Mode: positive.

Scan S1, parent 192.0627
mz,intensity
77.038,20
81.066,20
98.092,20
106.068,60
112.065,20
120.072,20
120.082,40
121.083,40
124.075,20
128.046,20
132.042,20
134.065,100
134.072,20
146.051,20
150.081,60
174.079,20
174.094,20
By mass alone: 120.082 C8H10N+. Possible markers: 120.082 (phenylalanine immonium). The spectrum may be mixed. Retention 94 s.

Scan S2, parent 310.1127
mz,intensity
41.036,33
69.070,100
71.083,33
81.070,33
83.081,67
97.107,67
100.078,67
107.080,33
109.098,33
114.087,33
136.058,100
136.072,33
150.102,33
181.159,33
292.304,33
Tentative composition C11H20NO9+. This spectrum alone may not be enough to confirm it. Some main peaks are unassigned, so the spectrum may be mixed. Retention 99 s.

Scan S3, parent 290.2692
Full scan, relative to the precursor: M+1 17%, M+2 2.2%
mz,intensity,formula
56.047,11,
57.067,8,
58.064,9,C3H8N+
71.086,6,C5H11+
74.059,14,C3H8NO+
86.058,3,
88.075,34,C4H10NO+
118.088,11,
122.081,14,C4H12NO3+
228.237,9,
242.247,100,C15H32NO+
272.260,6,C16H34NO2+
290.265,36,C16H36NO3+ (precursor)
[M+H]+ of C16H35NO3; a weak lead is N,N-bis(2-hydroxyethyl)dodecan-1-amine oxide, CCCCCCCCCCCC[N+]([O-])(CCO)CCO or something close to it. Retention 99 s.
Possible structures for C16H35NO3 [M+H]+ (probability): 0.30 N,N-bis(2-hydroxyethyl)dodecan-1-amine oxide, CCCCCCCCCCCC[N+]([O-])(CCO)CCO | 0.70 something else

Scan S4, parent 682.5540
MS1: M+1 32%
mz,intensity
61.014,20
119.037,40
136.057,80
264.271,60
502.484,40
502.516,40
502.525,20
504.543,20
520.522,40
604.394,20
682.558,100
Tentative composition C40H76NO7+. A better scan would help confirm this. Retention 91 s.

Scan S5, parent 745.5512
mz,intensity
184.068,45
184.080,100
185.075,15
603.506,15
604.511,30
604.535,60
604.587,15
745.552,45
Tentative composition C40H78N2O8P+. The spectrum may be mixed. Retention 92 s.

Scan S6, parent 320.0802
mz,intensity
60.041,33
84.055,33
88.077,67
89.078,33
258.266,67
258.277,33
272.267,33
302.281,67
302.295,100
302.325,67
The ion is C11H15N5NaO3S+. This ion alone may not settle the call. Some main peaks are unassigned, so the spectrum may be mixed. Retention 90 s.

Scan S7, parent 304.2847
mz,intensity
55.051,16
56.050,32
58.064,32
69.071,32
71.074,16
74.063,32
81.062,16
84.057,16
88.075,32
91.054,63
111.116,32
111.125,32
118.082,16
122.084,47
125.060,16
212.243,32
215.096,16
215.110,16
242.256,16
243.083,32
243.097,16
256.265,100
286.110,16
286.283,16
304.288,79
By mass alone: 88.075 C4H10NO+, 69.071 C5H9+, 58.064 C3H8N+, 56.050 C3H6N+. Retention 95 s.

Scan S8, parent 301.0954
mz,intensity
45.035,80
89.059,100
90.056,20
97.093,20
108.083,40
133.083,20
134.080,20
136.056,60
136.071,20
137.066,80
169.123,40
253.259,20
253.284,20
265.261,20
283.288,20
By mass alone: 169.123 C10H17O2+, 134.080 C5H12NO3+, 90.056 C3H8NO2+, 89.059 C4H9O2+. Possible markers: 89.059 (polyethylene glycol unit). The spectrum may be mixed. Retention 90 s.

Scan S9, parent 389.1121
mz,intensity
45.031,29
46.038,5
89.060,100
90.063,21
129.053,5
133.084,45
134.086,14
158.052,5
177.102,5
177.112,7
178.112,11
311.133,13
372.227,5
Tentative composition C17H22N2NaO5S+. This ion alone may not settle the call. The spectrum may be mixed. Retention 90 s.

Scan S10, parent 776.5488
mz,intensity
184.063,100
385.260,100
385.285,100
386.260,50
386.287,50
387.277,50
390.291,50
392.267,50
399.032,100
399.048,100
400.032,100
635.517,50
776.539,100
Tentative composition C45H77NO7P+. The selected precursor is its M+2 isotope peak. The spectrum may be mixed. Retention 91 s.

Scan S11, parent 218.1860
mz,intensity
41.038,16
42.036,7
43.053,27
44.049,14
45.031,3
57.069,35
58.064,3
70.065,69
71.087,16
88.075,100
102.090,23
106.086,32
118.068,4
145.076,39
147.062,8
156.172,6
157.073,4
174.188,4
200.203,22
By mass alone: 106.086 C4H12NO2+, 88.075 C4H10NO+, 71.087 C5H11+, 70.065 C4H8N+, 57.069 C4H9+, 44.049 C2H6N+, 43.053 C3H7+, 41.038 C3H5+. Possible markers: 70.065 (proline immonium). Retention 95 s.

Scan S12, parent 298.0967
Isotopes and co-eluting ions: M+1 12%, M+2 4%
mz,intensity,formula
61.010,5,C2H5S+
136.061,100,C5H6N5+ protonated adenine
[M+H]+ of C11H15N5O3S, probably 5'-methylthioadenosine, CSCC1OC(n2cnc3c(N)ncnc32)C(O)C1O. Class: 5'-deoxyribonucleosides. Retention 98 s.
Possible structures for C11H15N5O3S [M+H]+ (probability): 0.79 5'-methylthioadenosine, CSCC1OC(n2cnc3c(N)ncnc32)C(O)C1O | 0.21 something else

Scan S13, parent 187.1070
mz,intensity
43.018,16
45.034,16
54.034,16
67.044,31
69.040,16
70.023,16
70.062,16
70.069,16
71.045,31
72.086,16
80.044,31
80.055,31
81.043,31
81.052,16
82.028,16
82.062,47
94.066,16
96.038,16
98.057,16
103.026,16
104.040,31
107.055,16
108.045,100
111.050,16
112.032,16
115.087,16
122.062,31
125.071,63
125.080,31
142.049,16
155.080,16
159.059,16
Tentative composition C8H15N2O3+. Retention 91 s.

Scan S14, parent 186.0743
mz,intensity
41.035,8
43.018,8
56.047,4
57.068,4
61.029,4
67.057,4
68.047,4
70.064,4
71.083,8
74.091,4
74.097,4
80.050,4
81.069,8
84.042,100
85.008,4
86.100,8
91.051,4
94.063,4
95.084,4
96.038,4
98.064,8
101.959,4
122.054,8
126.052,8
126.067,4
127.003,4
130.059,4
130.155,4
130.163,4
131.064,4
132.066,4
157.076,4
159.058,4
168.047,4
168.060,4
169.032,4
The ion is C8H12NO4+. A better scan would help confirm this. The spectrum may be mixed. Retention 101 s.

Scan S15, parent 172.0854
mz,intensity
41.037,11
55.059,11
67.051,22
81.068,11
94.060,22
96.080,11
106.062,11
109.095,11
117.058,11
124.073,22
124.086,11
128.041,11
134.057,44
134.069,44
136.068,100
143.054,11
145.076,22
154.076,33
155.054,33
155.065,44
Losses from the precursor: H2O to 154.076. By mass alone: 41.037 C3H5+. The spectrum may be mixed. Retention 97 s.

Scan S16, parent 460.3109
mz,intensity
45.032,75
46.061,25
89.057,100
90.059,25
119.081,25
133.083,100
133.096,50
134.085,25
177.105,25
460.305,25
By mass alone: 133.096 C5H13N2O2+, 45.032 C2H5O+. The spectrum may be mixed. Retention 99 s.

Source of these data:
Organism: Homo sapiens
Instrument: ABI Sciex 6600 TripleTOF
Study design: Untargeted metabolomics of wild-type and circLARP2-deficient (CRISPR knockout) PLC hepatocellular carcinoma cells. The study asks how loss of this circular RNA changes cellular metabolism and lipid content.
Genotype: circLARP2 knockout
Strain: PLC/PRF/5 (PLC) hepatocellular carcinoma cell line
Material: Cultured cells
Sample: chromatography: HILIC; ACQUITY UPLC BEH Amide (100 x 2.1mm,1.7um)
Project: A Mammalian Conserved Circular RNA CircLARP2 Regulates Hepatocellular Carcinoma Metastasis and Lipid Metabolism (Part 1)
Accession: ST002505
